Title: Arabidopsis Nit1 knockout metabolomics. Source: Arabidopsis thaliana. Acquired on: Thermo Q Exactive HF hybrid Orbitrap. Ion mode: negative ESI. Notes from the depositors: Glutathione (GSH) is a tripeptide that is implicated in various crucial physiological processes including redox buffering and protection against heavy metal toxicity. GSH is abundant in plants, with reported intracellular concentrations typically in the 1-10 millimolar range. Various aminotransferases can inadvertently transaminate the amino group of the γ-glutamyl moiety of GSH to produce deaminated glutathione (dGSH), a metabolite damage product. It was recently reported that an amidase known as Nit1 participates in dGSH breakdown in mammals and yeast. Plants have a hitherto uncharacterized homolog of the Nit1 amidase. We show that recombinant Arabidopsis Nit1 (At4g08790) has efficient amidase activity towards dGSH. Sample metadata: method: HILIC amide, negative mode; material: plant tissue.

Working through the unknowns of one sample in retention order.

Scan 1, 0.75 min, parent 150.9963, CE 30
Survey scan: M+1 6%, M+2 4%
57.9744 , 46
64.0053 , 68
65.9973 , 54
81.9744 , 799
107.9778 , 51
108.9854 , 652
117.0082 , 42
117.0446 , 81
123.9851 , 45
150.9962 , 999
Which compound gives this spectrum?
Reads as inorganic or metal-containing ion. Estimated probability 0.80.

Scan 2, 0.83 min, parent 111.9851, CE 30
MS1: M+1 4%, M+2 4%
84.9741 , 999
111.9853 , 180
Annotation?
Reads as inorganic or metal-containing ion. Estimated probability 0.65.

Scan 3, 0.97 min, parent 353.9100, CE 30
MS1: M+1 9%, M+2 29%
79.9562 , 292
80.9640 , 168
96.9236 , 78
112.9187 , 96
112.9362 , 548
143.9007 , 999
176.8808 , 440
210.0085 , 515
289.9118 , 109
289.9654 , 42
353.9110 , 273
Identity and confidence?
Reads as inorganic or metal-containing ion. Estimated probability 0.80.

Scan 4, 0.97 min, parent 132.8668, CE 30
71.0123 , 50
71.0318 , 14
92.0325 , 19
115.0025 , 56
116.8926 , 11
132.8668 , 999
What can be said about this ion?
Unknown.

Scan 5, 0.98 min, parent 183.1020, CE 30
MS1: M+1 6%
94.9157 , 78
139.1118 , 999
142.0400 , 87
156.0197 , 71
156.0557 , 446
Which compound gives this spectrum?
Best ion formula, uncertain: C10H15O3-. Estimated probability 0.65.
Annotated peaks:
139.1118 C9H15O- (CO2 lost)

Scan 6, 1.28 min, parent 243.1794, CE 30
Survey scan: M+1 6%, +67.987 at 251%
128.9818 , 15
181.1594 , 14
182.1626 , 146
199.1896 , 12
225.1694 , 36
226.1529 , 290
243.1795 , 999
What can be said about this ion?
Composition C13H24NO3-; not identified further. The selected precursor is its M+1 isotope peak.

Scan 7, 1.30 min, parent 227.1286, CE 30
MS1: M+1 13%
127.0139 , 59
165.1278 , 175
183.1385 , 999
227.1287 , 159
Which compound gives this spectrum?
A weak lead: FA 12:2;O2, C12H20O4, [M-H]-. Estimated probability 0.55.
Annotated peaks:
227.1287 C12H19O4- (precursor)
183.1385 C11H19O2- (CO2 lost)
165.1278 C11H17O- (CH2O3 lost)

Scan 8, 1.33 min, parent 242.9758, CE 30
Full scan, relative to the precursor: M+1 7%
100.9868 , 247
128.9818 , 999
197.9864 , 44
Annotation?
Reads as inorganic or metal-containing ion. Estimated probability 0.80.

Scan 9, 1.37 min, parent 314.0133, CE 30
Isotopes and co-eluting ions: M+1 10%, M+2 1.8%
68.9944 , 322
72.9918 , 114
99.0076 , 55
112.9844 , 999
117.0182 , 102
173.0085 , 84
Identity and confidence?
Low-mass fragments fit 99.0076 C4H3O3-, 72.9918 C2HO3-.

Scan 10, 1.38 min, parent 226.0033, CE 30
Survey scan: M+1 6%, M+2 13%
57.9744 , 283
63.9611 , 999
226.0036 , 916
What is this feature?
Tentative formulas, best first: C5H8NO7S- 0.18.

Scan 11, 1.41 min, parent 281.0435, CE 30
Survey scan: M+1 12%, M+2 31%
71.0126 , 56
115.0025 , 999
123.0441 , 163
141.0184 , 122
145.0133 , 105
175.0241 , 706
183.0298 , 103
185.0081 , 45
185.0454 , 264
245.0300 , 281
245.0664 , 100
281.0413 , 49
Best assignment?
Low-mass fragments fit 115.0025 C4H3O4-, 71.0126 C3H3O2-.

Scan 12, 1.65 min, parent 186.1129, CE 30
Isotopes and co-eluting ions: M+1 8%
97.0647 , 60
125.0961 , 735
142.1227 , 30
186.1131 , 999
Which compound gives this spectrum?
[M-H]- of C9H17NO3; a weak lead is 9-amino-9-oxononanoic acid, NC(=O)CCCCCCCC(=O)O or something close to it. Estimated probability 0.51.
Annotated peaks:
186.1131 C9H16NO3- (precursor)
142.1227 C8H16NO- (CO2 lost)
125.0961 C8H13O- (CH3NO2 lost)
97.0647 C6H9O- (C3H7NO2 lost)
Chance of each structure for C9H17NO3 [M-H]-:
9-amino-9-oxononanoic acid, NC(=O)CCCCCCCC(=O)O 0.36
8-amino-2-methyl-8-oxooctanoic acid, CC(CCCCCC(N)=O)C(=O)O 0.04
none of these 0.60

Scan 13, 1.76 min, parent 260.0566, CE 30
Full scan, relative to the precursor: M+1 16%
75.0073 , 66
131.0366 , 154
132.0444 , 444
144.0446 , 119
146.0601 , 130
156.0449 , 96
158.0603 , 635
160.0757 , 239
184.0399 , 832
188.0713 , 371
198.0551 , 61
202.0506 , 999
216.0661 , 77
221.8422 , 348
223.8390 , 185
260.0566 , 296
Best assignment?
C13H10NO5-; most likely C13H11NO5 as [M-H]-. No structure assigned. Estimated probability 0.79.
Annotated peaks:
260.0566 C13H10NO5- (precursor)
216.0661 C12H10NO3- (CO2 lost)
202.0506 C11H8NO3- (C2H2O2 lost)
198.0551 C12H8NO2- (CH2O3 lost)
188.0713 C11H10NO2- (C2O3 lost)
184.0399 C11H6NO2- (C2H4O3 lost)
160.0757 C10H10NO- (C3O4 lost)
158.0603 C10H8NO-
156.0449 C10H6NO-
146.0601 C9H8NO-
144.0446 C9H6NO-
132.0444 C8H6NO-
131.0366 C8H5NO-•
75.0073 C2H3O3-

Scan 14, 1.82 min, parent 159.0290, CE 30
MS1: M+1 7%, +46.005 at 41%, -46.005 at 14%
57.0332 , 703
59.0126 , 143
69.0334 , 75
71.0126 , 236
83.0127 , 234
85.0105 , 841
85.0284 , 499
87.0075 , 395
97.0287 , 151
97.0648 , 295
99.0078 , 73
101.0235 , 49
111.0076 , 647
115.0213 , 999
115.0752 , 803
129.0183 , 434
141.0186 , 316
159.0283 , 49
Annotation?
Best ion formula, uncertain: C6H7O5-. Estimated probability 0.65.
Annotated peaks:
159.0283 C6H7O5- (precursor)
141.0186 C6H5O4- (H2O lost)
129.0183 C5H5O4- (CH2O lost)
111.0076 C5H3O3- (CH4O2 lost)
101.0235 C4H5O3- (C2H2O2 lost)
99.0078 C4H3O3- (C2H4O2 lost)
97.0287 C5H5O2- (CH2O3 lost)
87.0075 C3H3O3- (C3H4O2 lost)
85.0284 C4H5O2- (C2H2O3 lost)
83.0127 C4H3O2- (C2H4O3 lost)
71.0126 C3H3O2- (C3H4O3 lost)
69.0334 C4H5O- (C2H2O4 lost)
59.0126 C2H3O2-
57.0332 C3H5O-

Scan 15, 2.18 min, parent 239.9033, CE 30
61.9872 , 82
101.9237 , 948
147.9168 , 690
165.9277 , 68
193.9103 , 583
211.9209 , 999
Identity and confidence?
Reads as inorganic or metal-containing ion. Estimated probability 0.80.
